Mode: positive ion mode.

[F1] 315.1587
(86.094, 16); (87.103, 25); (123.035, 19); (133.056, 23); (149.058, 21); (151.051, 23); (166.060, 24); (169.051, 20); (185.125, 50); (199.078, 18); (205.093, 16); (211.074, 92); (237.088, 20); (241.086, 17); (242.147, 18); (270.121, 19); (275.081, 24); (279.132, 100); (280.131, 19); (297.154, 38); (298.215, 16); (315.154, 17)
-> Ion C19H23O4+, likely [M+H]+ of C19H22O4; structure open. Some main peaks are unassigned, so the spectrum may be mixed. RT = 2.6 min

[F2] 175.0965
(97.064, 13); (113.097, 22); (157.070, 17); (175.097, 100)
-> Ion C8H15O4+, likely [M+H]+ of C8H14O4; structure open. RT = 2.7 min.
Chance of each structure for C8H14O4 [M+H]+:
- 4-(methoxymethyl)-5-propyl-1,3-dioxolan-2-one, CCCC1OC(=O)OC1COC (0.15)
- carboxy heptanoate, CCCCCCC(=O)OC(=O)O (0.04)
- 4-(1-hydroxyethyl)-5-propyl-1,3-dioxolan-2-one, CCCC1OC(=O)OC1C(C)O (0.03)
- not listed (0.78)
Assigned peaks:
- 97.064 C6H9O+ (loss of C2H6O3)
- 113.097 C7H13O+ (loss of CH2O3)
- 175.097 C8H15O4+ (precursor)

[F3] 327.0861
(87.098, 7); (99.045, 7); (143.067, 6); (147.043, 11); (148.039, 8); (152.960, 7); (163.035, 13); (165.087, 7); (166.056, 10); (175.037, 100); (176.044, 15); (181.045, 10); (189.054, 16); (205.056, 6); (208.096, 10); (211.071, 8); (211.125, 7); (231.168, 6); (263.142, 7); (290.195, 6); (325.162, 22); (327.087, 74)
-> Tentative composition C18H15O6+. RT = 2.7 min.
Assigned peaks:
- 99.045 C5H7O2+
- 147.043 C9H7O2+ (loss of C9H8O4)
- 175.037 C10H7O3+ (loss of C8H8O3)
- 189.054 C11H9O3+ (loss of C7H6O3)
- 327.087 C18H15O6+ (precursor)

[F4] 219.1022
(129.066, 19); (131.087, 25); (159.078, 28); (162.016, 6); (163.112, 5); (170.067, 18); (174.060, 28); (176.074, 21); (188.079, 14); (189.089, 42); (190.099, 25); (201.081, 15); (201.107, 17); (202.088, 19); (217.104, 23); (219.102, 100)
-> The ion is C13H15O3+. This scan alone may not settle the call. RT = 2.7 min

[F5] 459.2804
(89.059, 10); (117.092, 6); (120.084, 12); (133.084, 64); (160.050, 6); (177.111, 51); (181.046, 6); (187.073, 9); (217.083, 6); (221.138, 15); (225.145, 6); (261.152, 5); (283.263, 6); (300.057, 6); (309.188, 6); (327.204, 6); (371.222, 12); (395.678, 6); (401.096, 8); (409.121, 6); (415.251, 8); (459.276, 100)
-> Likely decaethylene glycol, OCCOCCOCCOCCOCCOCCOCCOCCOCCOCCO (C20H42O11, [M+H]+). Likely class: Organooxygen compounds. RT = 2.7 min.
Chance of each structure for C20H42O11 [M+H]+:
- decaethylene glycol, OCCOCCOCCOCCOCCOCCOCCOCCOCCOCCO (0.83)
- not listed (0.17)
Assigned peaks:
- 89.059 C4H9O2+ from *CCOCCO
- 117.092 C6H13O2+
- 133.084 C6H13O3+ from *CCOCCOCCO
- 177.111 C8H17O4+ from *CCOCCOCCOCCO
- 221.138 C10H21O5+ from *CCOCCOCCOCCOCCO
- 283.263 C18H35O2+ (loss of C2H8O9)
- 309.188 C14H29O7+ from *CCOCCOCCOCCOCCOCCOCCO
- 415.251 C18H39O10+ (loss of C2H4O)
- 459.276 C20H43O11+ (precursor)

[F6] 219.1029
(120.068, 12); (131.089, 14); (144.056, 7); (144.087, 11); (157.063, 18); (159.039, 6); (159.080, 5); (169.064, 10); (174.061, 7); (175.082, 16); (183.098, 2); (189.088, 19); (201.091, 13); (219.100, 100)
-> Tentative composition C13H15O3+. RT = 2.7 min

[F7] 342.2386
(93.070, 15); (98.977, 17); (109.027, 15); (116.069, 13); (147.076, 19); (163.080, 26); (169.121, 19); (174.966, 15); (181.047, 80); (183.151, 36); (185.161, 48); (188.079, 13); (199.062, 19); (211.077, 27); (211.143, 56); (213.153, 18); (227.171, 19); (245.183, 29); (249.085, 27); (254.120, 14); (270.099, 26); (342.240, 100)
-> Tentative composition C17H32N3O4+. This scan alone may not settle the call. RT = 2.7 min

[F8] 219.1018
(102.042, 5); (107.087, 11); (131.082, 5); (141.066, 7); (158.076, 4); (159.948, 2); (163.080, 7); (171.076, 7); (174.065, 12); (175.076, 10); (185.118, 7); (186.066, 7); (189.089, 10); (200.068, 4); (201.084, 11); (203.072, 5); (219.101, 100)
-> The ion is C13H15O3+. This scan alone may not settle the call. RT = 2.7 min

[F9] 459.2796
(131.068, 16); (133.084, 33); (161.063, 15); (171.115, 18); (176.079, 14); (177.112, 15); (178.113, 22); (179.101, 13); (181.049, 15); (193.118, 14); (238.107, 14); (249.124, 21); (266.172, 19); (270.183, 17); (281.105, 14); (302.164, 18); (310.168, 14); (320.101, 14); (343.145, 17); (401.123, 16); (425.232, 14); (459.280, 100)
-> The ion is C20H43O11+. This scan alone may not settle the call. Some main peaks are unassigned, so the spectrum may be mixed. RT = 2.7 min

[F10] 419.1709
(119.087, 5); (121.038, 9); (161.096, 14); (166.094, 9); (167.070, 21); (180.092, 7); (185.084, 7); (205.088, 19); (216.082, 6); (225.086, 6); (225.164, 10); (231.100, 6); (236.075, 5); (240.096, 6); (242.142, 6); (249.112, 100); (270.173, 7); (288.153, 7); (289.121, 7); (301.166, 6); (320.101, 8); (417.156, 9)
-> Tentative composition C22H27O8+. RT = 2.7 min.
Assigned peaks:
- 161.096 C11H13O+
- 167.070 C9H11O3+
- 225.164 C17H21+ (loss of C5H6O8)
- 231.100 C14H15O3+ (loss of C8H12O5)
- 249.112 C14H17O4+ (loss of C8H10O4)
- 289.121 C20H17O2+ (loss of C2H10O6)

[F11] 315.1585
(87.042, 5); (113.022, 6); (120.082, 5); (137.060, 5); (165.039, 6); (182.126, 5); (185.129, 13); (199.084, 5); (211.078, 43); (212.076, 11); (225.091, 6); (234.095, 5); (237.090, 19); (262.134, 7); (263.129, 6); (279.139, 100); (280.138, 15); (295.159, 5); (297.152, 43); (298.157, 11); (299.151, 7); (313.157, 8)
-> Ion C19H23O4+, likely [M+H]+ of C19H22O4; structure open. RT = 2.7 min

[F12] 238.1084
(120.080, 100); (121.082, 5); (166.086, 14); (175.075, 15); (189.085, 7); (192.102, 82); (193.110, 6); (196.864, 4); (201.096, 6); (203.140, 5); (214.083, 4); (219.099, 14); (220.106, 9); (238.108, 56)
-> Tentatively N-lactoyl-phenylalanine, CC(O)C(=O)NC(Cc1ccccc1)C(=O)O (C12H15NO4, [M+H]+). RT = 2.8 min.
Chance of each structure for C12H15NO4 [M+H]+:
- N-lactoyl-phenylalanine, CC(O)C(=O)NC(Cc1ccccc1)C(=O)O (0.59)
- 3-hydroxypropionyl phenylalanine, O=C(CCO)NC(Cc1ccccc1)C(=O)O (0.07)
- not listed (0.34)
Assigned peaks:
- 120.080 C8H10N+ (loss of C4H6O4)
- 166.086 C9H12NO2+ (loss of C3H4O2)
- 175.075 C11H11O2+ (loss of CH5NO2)
- 192.102 C11H14NO2+ (loss of CH2O2)
- 238.108 C12H16NO4+ (precursor)

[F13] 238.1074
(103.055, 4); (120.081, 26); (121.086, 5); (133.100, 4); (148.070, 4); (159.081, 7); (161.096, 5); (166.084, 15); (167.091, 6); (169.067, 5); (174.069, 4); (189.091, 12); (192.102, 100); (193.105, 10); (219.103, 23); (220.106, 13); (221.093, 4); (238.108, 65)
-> Tentatively N-lactoyl-phenylalanine, CC(O)C(=O)NC(Cc1ccccc1)C(=O)O (C12H15NO4, [M+H]+). Likely class: Carboxylic acids and derivatives. RT = 2.8 min.
Chance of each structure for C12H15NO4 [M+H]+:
- N-lactoyl-phenylalanine, CC(O)C(=O)NC(Cc1ccccc1)C(=O)O (0.61)
- not listed (0.39)
Assigned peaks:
- 103.055 C8H7+ (loss of C4H9NO4)
- 120.081 C8H10N+ (loss of C4H6O4)
- 133.100 C10H13+ (loss of C2H3NO4)
- 159.081 C11H11O+ (loss of CH5NO3)
- 161.096 C11H13O+ (loss of CH3NO3)
- 166.084 C9H12NO2+ (loss of C3H4O2)
- 192.102 C11H14NO2+ (loss of CH2O2)
- 238.108 C12H16NO4+ (precursor)

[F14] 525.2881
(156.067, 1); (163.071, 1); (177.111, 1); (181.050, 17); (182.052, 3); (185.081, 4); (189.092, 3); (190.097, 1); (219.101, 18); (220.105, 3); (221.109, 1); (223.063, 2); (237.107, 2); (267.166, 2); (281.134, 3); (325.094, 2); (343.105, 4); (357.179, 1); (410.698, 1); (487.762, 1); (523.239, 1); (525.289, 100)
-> Likely undecaethylene glycol, OCCOCCOCCOCCOCCOCCOCCOCCOCCOCCOCCO (C22H46O12, [M+Na]+). This ion alone may not settle the call. RT = 2.8 min.
Assigned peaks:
- 177.111 C8H17O4+ from *CCOCCOCCOCCO
- 181.050 C9H9O4+
- 185.081 C9H13O4+
- 189.092 C12H13O2+
- 219.101 C13H15O3+
- 525.289 C22H46NaO12+ (precursor)

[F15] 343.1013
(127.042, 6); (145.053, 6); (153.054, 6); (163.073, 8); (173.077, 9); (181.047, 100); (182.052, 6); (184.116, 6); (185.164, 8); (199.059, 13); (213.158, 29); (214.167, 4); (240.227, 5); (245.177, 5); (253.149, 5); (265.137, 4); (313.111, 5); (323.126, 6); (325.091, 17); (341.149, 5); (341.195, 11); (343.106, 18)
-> Tentative composition C15H19O9+. This scan alone may not settle the call. Some main peaks are unassigned, so the spectrum may be mixed. RT = 2.8 min

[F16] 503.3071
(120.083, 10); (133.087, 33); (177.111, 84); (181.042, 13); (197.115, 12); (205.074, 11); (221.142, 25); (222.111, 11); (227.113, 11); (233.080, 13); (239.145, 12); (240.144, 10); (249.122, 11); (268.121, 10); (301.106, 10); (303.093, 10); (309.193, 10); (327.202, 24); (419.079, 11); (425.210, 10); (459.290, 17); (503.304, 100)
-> Likely undecaethylene glycol, OCCOCCOCCOCCOCCOCCOCCOCCOCCOCCOCCO (C22H46O12, [M+H]+). RT = 2.8 min

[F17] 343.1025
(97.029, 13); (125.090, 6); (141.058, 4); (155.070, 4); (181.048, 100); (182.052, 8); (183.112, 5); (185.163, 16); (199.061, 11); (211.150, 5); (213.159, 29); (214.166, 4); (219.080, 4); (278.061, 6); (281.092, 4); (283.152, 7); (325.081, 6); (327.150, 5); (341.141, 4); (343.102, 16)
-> Tentative composition C15H19O9+. RT = 2.8 min.
Assigned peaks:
- 97.029 C5H5O2+
- 155.070 C8H11O3+ (loss of C7H8O6)
- 181.048 C9H9O4+ (loss of C6H10O5)
- 199.061 C9H11O5+ (loss of C6H8O4)
- 343.102 C15H19O9+ (precursor)

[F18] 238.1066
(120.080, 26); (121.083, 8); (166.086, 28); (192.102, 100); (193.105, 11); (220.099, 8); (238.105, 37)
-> Tentatively N-lactoyl-phenylalanine, CC(O)C(=O)NC(Cc1ccccc1)C(=O)O (C12H15NO4, [M+H]+). RT = 2.8 min.
Chance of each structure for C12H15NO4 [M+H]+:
- N-lactoyl-phenylalanine, CC(O)C(=O)NC(Cc1ccccc1)C(=O)O (0.60)
- 3-hydroxypropionyl phenylalanine, O=C(CCO)NC(Cc1ccccc1)C(=O)O (0.07)
- not listed (0.33)
Assigned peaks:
- 120.080 C8H10N+ (loss of C4H6O4)
- 166.086 C9H12NO2+ (loss of C3H4O2)
- 192.102 C11H14NO2+ (loss of CH2O2)
- 238.105 C12H16NO4+ (precursor)

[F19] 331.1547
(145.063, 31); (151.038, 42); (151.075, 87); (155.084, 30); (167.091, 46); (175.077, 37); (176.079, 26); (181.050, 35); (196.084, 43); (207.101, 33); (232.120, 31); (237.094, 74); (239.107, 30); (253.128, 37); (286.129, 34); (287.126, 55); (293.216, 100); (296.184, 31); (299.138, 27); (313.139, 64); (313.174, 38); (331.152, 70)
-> Tentative composition C19H23O5+. Some main peaks are unassigned, so the spectrum may be mixed. RT = 2.9 min

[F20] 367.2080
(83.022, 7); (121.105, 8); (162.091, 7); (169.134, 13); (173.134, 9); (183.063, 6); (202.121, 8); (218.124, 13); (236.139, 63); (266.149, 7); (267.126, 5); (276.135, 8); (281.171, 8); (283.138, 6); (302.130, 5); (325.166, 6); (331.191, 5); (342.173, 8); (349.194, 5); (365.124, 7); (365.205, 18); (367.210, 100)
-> Tentative composition C18H32NaO6+. This scan alone may not settle the call. RT = 2.9 min

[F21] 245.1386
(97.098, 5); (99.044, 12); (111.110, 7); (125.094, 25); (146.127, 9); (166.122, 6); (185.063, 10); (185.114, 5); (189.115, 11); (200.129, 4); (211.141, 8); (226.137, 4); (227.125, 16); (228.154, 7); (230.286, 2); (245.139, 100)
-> Tentative composition C12H21O5+. This scan alone may not settle the call. RT = 2.9 min

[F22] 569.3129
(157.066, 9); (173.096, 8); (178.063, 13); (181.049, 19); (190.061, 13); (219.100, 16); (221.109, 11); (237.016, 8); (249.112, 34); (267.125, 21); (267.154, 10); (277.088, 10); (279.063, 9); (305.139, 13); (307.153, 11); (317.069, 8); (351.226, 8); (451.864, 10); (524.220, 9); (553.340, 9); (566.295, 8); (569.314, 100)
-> Tentative composition C24H50NaO13+. This ion alone may not settle the call. RT = 2.9 min

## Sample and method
Organism or sample type: Homo sapiens
Mass spectrometer: maXis
Preparation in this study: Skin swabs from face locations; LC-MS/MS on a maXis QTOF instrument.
Treatment: Colgate facial cleanser
Material: facial skin swab
Time: day 1, 24 hours after first use
Project: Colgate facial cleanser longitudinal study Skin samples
Tags: Facial cleanser, skin, temporal
